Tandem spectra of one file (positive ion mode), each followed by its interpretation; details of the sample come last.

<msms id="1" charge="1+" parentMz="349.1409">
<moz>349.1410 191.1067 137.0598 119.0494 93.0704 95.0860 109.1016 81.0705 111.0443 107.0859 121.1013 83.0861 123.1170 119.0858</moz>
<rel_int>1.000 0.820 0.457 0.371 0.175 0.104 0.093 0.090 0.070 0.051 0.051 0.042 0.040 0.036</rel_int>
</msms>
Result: Low-mass fragments fit 121.1013 C9H13+, 111.0443 C6H7O2+, 109.1016 C8H13+, 107.0859 C8H11+, 95.0860 C7H11+, 93.0704 C7H9+, 83.0861 C6H11+, 81.0705 C6H9+. Ranked ion formulas (unconfirmed): C15H26O7P+ (score 0.50, explains 95%); C20H22NaO4+ (score 0.14, explains 95%). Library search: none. Retention time: 13.1 min.

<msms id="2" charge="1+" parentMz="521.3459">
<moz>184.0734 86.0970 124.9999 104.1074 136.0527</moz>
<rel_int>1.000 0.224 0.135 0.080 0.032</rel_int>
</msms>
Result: Low-mass fragments fit 104.1074 C5H14NO+, 86.0970 C5H12N+. Formula: undetermined. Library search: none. Retention time: 13.1 min.

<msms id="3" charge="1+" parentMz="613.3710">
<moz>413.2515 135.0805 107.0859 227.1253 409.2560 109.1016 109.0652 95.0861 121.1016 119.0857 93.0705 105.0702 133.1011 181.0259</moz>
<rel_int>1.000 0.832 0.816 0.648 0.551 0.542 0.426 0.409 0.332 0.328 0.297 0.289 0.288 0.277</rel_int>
<annotation>"" "C9H11O+" "C8H11+" "" "" "C8H13+" "C7H9O+" "C7H11+" "C9H13+" "C9H11+" "C7H9+" "C8H9+" "C10H13+" ""</annotation>
</msms>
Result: Ion formula probably C36H53O8+. Estimated probability 0.78. Retention time: 12.5 min.

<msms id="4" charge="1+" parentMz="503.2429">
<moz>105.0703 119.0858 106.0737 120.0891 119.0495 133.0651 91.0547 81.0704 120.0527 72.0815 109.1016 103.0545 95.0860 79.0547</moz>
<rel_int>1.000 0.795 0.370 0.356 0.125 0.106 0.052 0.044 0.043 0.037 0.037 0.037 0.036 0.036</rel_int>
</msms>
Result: Low-mass fragments fit 119.0858 C9H11+, 105.0703 C8H9+, 91.0547 C7H7+. Ranked ion formulas (unconfirmed): C23H39N2O8S+ (score 0.10, explains 97%). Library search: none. Retention time: 13.3 min.

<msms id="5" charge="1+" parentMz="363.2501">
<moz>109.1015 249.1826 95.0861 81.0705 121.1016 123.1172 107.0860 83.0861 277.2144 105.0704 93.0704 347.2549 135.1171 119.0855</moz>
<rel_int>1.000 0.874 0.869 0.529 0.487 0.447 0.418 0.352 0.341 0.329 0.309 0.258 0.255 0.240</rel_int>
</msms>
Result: Low-mass fragments fit 135.1171 C10H15+, 123.1172 C9H15+, 121.1016 C9H13+, 119.0855 C9H11+, 109.1015 C8H13+, 107.0860 C8H11+, 105.0704 C8H9+, 95.0861 C7H11+, 93.0704 C7H9+, 83.0861 C6H11+, 81.0705 C6H9+. Ranked ion formulas (unconfirmed): C20H34F3O2+ (score 0.20, explains 96%). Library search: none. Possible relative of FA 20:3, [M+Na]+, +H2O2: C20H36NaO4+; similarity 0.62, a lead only. Retention time: 12.8 min.

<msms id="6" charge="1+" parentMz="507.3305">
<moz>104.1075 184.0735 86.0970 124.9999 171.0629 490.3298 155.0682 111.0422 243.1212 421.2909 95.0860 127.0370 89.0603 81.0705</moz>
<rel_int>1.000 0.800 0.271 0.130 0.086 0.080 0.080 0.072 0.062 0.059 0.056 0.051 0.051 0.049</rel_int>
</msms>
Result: Low-mass fragments fit 104.1075 C5H14NO+, 95.0860 C7H11+, 89.0603 C4H9O2+, 86.0970 C5H12N+. Often a marker: 104.1075 (choline); isomers are possible. Formula: undetermined. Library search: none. Retention time: 12.7 min.

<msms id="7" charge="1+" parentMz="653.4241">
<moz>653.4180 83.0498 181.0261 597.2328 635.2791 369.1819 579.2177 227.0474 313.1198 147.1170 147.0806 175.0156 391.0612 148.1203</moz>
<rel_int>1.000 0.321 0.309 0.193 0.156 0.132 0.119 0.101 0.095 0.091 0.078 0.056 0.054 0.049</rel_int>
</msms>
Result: Low-mass fragments fit 147.1170 C11H15+, 83.0498 C5H7O+. Formula: undetermined. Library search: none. Retention time: 13.1 min.

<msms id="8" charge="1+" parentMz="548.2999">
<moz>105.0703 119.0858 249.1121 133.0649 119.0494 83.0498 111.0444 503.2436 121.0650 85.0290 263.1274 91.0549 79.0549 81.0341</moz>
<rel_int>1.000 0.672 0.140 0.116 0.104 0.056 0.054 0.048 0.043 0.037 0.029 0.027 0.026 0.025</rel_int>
<annotation>"C8H9+" "C9H11+" "C14H17O4+" "C9H9O+" "C8H7O+" "C5H7O+" "C6H7O2+" "C31H35O6+" "C8H9O+" "" "" "" "" ""</annotation>
</msms>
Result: Ion formula probably C33H42NO6+. Estimated probability 0.63. Retention time: 13.3 min.

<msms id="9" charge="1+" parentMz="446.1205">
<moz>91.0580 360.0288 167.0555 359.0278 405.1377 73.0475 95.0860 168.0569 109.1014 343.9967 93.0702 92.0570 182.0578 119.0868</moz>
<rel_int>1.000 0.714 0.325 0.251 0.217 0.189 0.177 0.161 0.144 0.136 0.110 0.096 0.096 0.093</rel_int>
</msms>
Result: Likely siloxane background ion. A better scan would help confirm this. Estimated probability 0.90. Retention time: 13.2 min.

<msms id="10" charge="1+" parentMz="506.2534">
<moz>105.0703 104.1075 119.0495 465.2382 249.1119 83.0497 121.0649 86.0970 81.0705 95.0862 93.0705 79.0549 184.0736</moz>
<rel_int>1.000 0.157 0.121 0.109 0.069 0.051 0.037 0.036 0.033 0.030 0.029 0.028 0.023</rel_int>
<annotation>"C8H9+" "" "C8H7O+" "" "C14H17O4+" "C5H7O+" "" "" "" "" "" "" ""</annotation>
</msms>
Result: Ion formula probably C30H36NO6+. Estimated probability 0.54. Retention time: 13.1 min.

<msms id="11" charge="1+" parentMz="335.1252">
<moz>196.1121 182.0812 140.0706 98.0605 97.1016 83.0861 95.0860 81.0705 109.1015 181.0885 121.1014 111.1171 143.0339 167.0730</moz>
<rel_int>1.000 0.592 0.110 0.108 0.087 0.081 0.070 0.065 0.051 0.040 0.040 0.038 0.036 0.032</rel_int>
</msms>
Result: Low-mass fragments fit 140.0706 C7H10NO2+, 109.1015 C8H13+, 98.0605 C5H8NO+, 97.1016 C7H13+, 95.0860 C7H11+, 83.0861 C6H11+, 81.0705 C6H9+. Formula: undetermined. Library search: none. Retention time: 12.5 min.

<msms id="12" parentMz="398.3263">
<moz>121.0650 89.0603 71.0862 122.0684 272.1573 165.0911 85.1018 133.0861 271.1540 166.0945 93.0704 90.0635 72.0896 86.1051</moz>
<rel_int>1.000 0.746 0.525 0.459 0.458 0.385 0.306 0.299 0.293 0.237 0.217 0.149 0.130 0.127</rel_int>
<annotation>"C8H9O+" "" "C5H11+" "" "" "C10H13O2+" "C6H13+" "" "" "" "C7H9+" "" "" ""</annotation>
</msms>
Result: Ion C23H44NO4+, likely [M+NH4]+ of C23H40O4; structure open. Likely class: Phenol ethers. Estimated probability 0.87. Retention time: 13.0 min.

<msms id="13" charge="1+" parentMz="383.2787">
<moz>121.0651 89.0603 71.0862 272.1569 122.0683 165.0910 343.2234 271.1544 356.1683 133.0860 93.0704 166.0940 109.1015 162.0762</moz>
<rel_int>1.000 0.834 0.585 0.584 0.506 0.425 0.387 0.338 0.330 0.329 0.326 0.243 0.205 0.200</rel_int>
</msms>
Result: Low-mass fragments fit 162.0762 C6H12NO4+, 133.0860 C6H13O3+, 121.0651 C8H9O+, 109.1015 C8H13+, 93.0704 C7H9+, 89.0603 C4H9O2+. Often a marker: 133.0860 (polyethylene glycol unit), 89.0603 (polyethylene glycol unit); isomers are possible. Formula: undetermined. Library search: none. Retention time: 12.6 min.

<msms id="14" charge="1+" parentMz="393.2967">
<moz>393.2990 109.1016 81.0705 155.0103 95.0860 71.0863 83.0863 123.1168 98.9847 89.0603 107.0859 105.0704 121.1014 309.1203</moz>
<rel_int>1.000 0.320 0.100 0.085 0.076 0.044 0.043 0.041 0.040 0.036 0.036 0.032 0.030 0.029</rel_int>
<annotation>"C22H42NaO4+ precursor" "C8H13+" "C6H9+" "" "C7H11+" "C5H11+" "C6H11+" "C9H15+" "" "" "C8H11+" "C8H9+" "C9H13+" ""</annotation>
</msms>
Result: Ion formula probably C22H42NaO4+. Estimated probability 0.59. Retention time: 12.7 min.

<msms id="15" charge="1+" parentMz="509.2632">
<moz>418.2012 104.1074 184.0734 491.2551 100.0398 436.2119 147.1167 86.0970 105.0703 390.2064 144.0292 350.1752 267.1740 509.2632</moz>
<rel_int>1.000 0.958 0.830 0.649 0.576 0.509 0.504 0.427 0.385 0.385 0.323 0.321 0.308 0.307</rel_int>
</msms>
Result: Neutral losses: C3H9NO2 to 418.2012. Low-mass fragments fit 147.1167 C11H15+, 144.0292 C5H6NO4+, 105.0703 C8H9+, 104.1074 C5H14NO+, 100.0398 C4H6NO2+, 86.0970 C5H12N+. Often a marker: 104.1074 (choline); isomers are possible. Ranked ion formulas (unconfirmed): C29H37N2O6+ (score 0.26, explains 96%). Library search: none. Retention time: 12.5 min.

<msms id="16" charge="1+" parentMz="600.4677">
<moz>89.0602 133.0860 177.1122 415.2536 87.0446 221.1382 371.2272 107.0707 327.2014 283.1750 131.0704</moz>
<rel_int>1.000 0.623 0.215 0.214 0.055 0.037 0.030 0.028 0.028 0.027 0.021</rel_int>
<annotation>"C4H9O2+" "C6H13O3+" "C8H17O4+" "C18H39O10+" "C4H7O2+" "" "" "" "" "" ""</annotation>
</msms>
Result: Likely Polidocanol, CCCCCCCCCCCCOCCOCCOCCOCCOCCOCCOCCOCCOCCO or a close isomer (C30H62O10, [M+NH4]+). Likely class: Organooxygen compounds. Estimated probability 0.86. Retention time: 13.0 min.
Chance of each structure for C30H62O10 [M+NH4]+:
  Polidocanol, CCCCCCCCCCCCOCCOCCOCCOCCOCCOCCOCCOCCOCCO 0.86
  not listed 0.14

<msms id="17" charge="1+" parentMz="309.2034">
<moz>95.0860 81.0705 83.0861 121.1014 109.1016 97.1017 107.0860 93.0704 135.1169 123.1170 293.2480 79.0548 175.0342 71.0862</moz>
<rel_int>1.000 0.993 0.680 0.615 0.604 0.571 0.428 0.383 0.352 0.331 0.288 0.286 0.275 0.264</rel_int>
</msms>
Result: Low-mass fragments fit 123.1170 C9H15+, 109.1016 C8H13+, 107.0860 C8H11+, 97.1017 C7H13+, 95.0860 C7H11+, 93.0704 C7H9+, 83.0861 C6H11+, 81.0705 C6H9+, 79.0548 C6H7+. Formula: undetermined. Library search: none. Retention time: 13.1 min.

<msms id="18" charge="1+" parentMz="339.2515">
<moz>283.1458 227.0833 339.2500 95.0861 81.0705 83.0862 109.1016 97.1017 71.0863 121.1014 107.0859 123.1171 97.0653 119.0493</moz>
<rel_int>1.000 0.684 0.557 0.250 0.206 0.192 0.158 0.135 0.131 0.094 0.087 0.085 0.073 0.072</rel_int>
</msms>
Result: Low-mass fragments fit 123.1171 C9H15+, 121.1014 C9H13+, 109.1016 C8H13+, 107.0859 C8H11+, 97.1017 C7H13+, 97.0653 C6H9O+, 95.0861 C7H11+, 83.0862 C6H11+, 81.0705 C6H9+. Formula: undetermined. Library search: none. Retention time: 12.8 min.

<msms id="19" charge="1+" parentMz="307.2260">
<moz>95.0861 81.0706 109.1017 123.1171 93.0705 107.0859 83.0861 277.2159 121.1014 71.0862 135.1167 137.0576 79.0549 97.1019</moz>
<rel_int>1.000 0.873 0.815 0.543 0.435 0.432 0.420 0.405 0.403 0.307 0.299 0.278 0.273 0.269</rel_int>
<annotation>"C7H11+" "C6H9+" "C8H13+" "C9H15+" "C7H9+" "C8H11+" "C6H11+" "C18H29O2+" "C9H13+" "C5H11+" "C10H15+" "" "C6H7+" "C7H13+"</annotation>
</msms>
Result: Ion formula probably C19H31O3+. A better scan would help confirm this. Estimated probability 0.85. Retention time: 12.8 min.

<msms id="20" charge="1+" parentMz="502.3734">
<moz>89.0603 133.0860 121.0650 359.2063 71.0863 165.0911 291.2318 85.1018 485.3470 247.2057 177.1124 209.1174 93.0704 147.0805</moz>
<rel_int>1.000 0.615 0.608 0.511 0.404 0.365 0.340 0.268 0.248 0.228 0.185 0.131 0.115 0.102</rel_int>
<annotation>"" "" "C8H9O+" "C18H31O7+" "C5H11+" "C10H13O2+" "" "C6H13+" "C27H49O7+" "C17H27O+" "" "C12H17O3+" "C7H9+" "C10H11O+"</annotation>
</msms>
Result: Tentatively CCCCCCCCCc1ccc(OCCOCCOCCOCCOCCOCCO)cc1 or a related isomer (C27H48O7, [M+NH4]+). Likely class: Benzene and substituted derivatives. Estimated probability 0.51. Retention time: 12.9 min.
Chance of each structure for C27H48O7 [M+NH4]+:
  CCCCCCC(C)(C)c1ccc(OCCOCCOCCOCCOCCOCCO)cc1 0.21
  CCCCCCCCCc1ccc(OCCOCCOCCOCCOCCOCCO)cc1 0.14
  not listed 0.65

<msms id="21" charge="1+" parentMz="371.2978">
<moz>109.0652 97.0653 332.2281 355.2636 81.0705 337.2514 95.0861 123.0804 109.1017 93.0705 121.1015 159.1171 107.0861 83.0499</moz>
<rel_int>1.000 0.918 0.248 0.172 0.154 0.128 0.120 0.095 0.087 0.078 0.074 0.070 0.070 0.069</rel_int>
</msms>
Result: Ion C21H40NO4+, likely [M+NH4]+ of C21H36O4; structure open. What was isolated is the M+1 isotope of that ion. Estimated probability 0.73. Retention time: 12.9 min.

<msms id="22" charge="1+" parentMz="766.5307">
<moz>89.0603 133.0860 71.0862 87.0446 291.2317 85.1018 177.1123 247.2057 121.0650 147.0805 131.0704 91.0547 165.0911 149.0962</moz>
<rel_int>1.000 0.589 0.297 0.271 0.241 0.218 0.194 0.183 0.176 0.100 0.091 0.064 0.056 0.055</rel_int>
<annotation>"C4H9O2+" "C6H13O3+" "C5H11+" "C4H7O2+" "C19H31O2+" "C6H13+" "C8H17O4+" "C17H27O+" "C8H9O+" "C10H11O+" "C6H11O3+" "C7H7+" "C10H13O2+" "C10H13O+"</annotation>
</msms>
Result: Tentatively CCCCCCCCCc1ccc(OCCOCCOCCOCCOCCOCCOCCOCCOCCOCCOCCOCCO)cc1 or a related isomer (C39H72O13, [M+NH4]+). Estimated probability 0.52. Retention time: 12.7 min.
Chance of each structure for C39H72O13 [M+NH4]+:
  CCCCCCCCCc1ccc(OCCOCCOCCOCCOCCOCCOCCOCCOCCOCCOCCOCCO)cc1 0.33
  CCCCCCC(C)(C)c1ccc(OCCOCCOCCOCCOCCOCCOCCOCCOCCOCCOCCOCCO)cc1 0.04
  not listed 0.63

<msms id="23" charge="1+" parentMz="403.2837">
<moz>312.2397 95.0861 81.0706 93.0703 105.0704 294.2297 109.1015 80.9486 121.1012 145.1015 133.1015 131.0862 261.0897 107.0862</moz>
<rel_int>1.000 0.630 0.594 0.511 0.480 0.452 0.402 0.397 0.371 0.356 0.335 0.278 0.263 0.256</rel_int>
<annotation>"" "C7H11+" "C6H9+" "C7H9+" "C8H9+" "" "C8H13+" "" "C9H13+" "C11H13+" "C10H13+" "C10H11+" "" "C8H11+"</annotation>
</msms>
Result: The ion is C25H39O4+. Estimated probability 0.98. Retention time: 13.2 min.

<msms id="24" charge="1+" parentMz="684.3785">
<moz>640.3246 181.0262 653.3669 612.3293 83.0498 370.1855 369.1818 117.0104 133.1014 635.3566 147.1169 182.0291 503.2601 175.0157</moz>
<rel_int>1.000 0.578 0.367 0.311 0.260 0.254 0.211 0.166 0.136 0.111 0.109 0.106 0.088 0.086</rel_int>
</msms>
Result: Low-mass fragments fit 147.1169 C11H15+, 133.1014 C10H13+, 83.0498 C5H7O+. Formula: undetermined. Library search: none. Retention time: 13.2 min.

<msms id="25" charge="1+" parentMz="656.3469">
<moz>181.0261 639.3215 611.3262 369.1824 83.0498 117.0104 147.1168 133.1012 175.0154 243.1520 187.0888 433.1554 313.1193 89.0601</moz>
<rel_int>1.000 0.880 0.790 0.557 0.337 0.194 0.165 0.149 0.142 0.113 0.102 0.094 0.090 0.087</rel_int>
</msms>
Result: Neutral losses: NH3 to 639.3215, CH3NO to 611.3262. Low-mass fragments fit 147.1168 C11H15+, 133.1012 C10H13+, 89.0601 C4H9O2+, 83.0498 C5H7O+. Formula: undetermined. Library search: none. Retention time: 13.2 min.

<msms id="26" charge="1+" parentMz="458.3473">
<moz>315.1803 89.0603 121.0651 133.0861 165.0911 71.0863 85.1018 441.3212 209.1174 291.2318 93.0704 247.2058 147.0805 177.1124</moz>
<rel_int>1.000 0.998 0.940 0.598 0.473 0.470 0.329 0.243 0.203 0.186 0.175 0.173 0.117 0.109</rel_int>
<annotation>"C16H27O6+" "" "C8H9O+" "" "C10H13O2+" "C5H11+" "C6H13+" "C25H45O6+" "C12H17O3+" "" "C7H9+" "C17H27O+" "C10H11O+" ""</annotation>
</msms>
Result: Tentatively CCCCCCCCCc1ccc(OCCOCCOCCOCCOCCO)cc1 or a related isomer (C25H44O6, [M+NH4]+). Estimated probability 0.51. Retention time: 12.9 min.
Chance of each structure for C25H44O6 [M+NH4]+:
  CCCCCCC(C)(C)c1ccc(OCCOCCOCCOCCOCCO)cc1 0.28
  CCCCCCCCCc1ccc(OCCOCCOCCOCCOCCO)cc1 0.14
  not listed 0.58

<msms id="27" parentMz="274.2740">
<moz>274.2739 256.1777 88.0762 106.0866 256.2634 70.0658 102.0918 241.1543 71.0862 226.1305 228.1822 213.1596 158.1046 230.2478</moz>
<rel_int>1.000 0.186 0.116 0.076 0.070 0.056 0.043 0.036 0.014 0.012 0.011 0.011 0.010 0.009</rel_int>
<annotation>"C16H36NO2+ precursor" "" "C4H10NO+" "C4H12NO2+" "C16H34NO+" "C4H8N+" "C5H12NO+" "" "C5H11+" "" "" "" "" "C14H32NO+"</annotation>
</msms>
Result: The ion is C16H36NO2+. Estimated probability 1.00. Retention time: 12.7 min.

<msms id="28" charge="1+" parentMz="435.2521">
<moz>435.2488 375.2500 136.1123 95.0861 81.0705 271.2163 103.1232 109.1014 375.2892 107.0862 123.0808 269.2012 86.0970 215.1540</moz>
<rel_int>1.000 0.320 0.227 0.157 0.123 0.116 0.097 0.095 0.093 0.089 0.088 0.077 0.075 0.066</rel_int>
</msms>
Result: Low-mass fragments fit 136.1123 C9H14N+, 123.0808 C8H11O+, 109.1014 C8H13+, 107.0862 C8H11+, 103.1232 C5H15N2+, 95.0861 C7H11+, 86.0970 C5H12N+, 81.0705 C6H9+. Often a marker: 86.0970 (leucine or isoleucine immonium); isomers are possible. Ranked ion formulas (unconfirmed): C20H39N2O6S+ (score 0.19, explains 78%). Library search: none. Retention time: 13.0 min.

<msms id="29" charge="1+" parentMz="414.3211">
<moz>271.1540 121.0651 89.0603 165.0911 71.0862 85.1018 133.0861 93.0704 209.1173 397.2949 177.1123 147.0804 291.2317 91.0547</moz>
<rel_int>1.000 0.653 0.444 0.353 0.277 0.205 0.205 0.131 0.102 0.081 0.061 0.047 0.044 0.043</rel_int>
<annotation>"C14H23O5+" "C8H9O+" "" "C10H13O2+" "C5H11+" "C6H13+" "" "C7H9+" "C12H17O3+" "C23H41O5+" "" "C10H11O+" "" "C7H7+"</annotation>
</msms>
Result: Ion C23H44NO5+, likely [M+NH4]+ of C23H40O5; structure open. Estimated probability 1.00. Retention time: 12.9 min.
Chance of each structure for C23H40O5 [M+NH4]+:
  CCCCCCC(C)(C)c1ccc(OCCOCCOCCOCCO)cc1 0.30
  not listed 0.70

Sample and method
Organism listed for the study: Streptomyces
Mass spectrometer: Q Exactive
Sample metadata: extract: methanol
Project: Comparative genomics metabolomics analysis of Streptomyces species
